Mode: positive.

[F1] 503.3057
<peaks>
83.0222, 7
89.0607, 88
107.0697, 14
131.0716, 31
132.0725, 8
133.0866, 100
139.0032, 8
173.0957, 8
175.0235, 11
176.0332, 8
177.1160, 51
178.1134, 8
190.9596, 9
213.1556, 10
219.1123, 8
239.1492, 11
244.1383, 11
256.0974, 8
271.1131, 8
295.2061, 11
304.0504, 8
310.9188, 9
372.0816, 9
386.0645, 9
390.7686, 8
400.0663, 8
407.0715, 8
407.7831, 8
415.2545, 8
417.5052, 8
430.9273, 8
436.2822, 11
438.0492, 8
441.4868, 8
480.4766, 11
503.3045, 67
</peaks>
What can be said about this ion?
Small ions: 133.0866 C6H13O3+, 131.0716 C6H11O3+, 89.0607 C4H9O2+. Elutes at 4.2 min.

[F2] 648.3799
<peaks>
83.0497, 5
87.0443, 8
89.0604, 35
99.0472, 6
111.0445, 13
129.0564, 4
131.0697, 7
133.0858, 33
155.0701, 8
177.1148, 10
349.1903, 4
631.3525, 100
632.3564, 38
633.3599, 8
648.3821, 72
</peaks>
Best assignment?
Tentative composition C28H58NO15+. A better scan would help confirm this. Elutes at 4.3 min.

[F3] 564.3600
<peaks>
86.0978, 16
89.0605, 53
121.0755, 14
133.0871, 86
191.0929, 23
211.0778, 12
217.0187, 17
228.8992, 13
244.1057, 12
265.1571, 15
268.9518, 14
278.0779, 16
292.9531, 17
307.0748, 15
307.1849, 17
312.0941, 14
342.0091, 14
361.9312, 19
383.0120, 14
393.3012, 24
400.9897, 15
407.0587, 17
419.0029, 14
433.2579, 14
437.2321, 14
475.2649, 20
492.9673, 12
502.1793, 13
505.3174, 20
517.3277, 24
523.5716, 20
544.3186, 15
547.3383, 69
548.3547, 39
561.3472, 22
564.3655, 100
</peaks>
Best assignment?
Tentative composition C24H54NO13+. Elutes at 4.3 min.

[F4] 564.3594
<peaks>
89.0607, 48 "C4H9O2+"
133.0864, 50 "C6H13O3+"
134.0900, 5
177.1140, 17 "C8H17O4+"
221.1401, 14 "C10H21O5+"
265.1635, 5
547.3320, 100
548.3364, 21
549.3395, 8
564.3594, 66 "C24H54NO13+ (precursor)"
</peaks>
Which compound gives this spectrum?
The ion is C24H54NO13+. Class: Organooxygen compounds. A better scan would help confirm this. Elutes at 4.3 min.

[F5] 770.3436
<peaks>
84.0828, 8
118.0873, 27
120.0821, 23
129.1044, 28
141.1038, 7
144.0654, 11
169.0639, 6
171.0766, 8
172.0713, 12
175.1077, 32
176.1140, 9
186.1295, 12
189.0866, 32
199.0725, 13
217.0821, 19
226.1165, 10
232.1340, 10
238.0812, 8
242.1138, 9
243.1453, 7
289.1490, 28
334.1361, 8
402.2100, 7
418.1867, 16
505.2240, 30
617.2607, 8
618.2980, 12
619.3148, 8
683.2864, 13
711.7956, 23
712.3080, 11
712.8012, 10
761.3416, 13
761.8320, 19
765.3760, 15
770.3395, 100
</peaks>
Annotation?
Small ions: 171.0766 C7H11N2O3+, 141.1038 C7H13N2O+, 120.0821 C8H10N+, 118.0873 C5H12NO2+. Elutes at 4.1 min.

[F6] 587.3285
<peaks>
84.0850, 8
87.0445, 56 "C4H7O2+"
89.0603, 100 "C4H9O2+"
90.0657, 23
99.0464, 29
111.0435, 24
117.1024, 7
125.0608, 17 "C7H9O2+"
127.0640, 7
131.0691, 17
133.0871, 62 "C6H13O3+"
155.0708, 28 "C8H11O3+"
175.0998, 7
177.1131, 27 "C8H17O4+"
181.0908, 7
183.8836, 7
199.1016, 7
222.1407, 7
243.1277, 15
250.1647, 7
261.1293, 12 "C19H17O+"
283.1735, 11
287.1516, 11 "C14H23O6+"
289.1626, 7
305.1627, 27 "C14H25O7+"
307.9769, 7
331.1639, 9
349.1878, 9 "C16H29O8+"
367.2002, 8 "C16H31O9+"
393.2142, 7 "C18H33O9+"
395.2227, 9
489.1798, 8
508.2942, 9
537.6555, 9
543.3179, 10
587.3286, 85 "C26H51O14+ (precursor)"
</peaks>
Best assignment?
Tentative composition C26H51O14+. Elutes at 4.2 min.

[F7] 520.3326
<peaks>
87.0455, 11 "C4H7O2+"
89.0614, 55
133.0863, 68 "C6H13O3+ (piece *CCOCCOCCO)"
177.1146, 15
221.1380, 7
265.1631, 7
499.4932, 5
503.3071, 100 "C22H47O12+"
504.3086, 23
520.3351, 59 "C22H50NO12+ (precursor)"
</peaks>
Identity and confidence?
Likely undecaethylene glycol, OCCOCCOCCOCCOCCOCCOCCOCCOCCOCCOCCO (C22H46O12, [M+NH4]+). A better scan would help confirm this. Elutes at 4.2 min.
Structure candidates for C22H46O12 [M+NH4]+, most likely first: undecaethylene glycol, OCCOCCOCCOCCOCCOCCOCCOCCOCCOCCOCCO 0.78; other 0.22

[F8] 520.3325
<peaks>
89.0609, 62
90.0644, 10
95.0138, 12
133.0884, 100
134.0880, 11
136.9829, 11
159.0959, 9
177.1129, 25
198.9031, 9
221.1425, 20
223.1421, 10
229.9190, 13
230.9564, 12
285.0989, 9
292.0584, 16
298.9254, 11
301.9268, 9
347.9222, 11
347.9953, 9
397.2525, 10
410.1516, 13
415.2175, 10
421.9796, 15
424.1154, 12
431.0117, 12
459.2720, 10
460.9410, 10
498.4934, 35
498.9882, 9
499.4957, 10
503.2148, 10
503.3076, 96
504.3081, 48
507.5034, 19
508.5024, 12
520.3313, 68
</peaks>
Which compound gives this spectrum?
Losses from the precursor: NH3 to 503.3076. Small ions: 95.0138 C5H3O2+, 89.0609 C4H9O2+. Elutes at 4.2 min.

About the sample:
Species: Mus musculus
Acquired on: maXis 4G
Preparation in this study: Plasma extracted with the blood plasma SOP; analysed by untargeted LC-MS/MS on a maXis 4G QTOF.
Sample metadata: group: specific-pathogen-free mouse
Project: Nobel twin study blood plasma
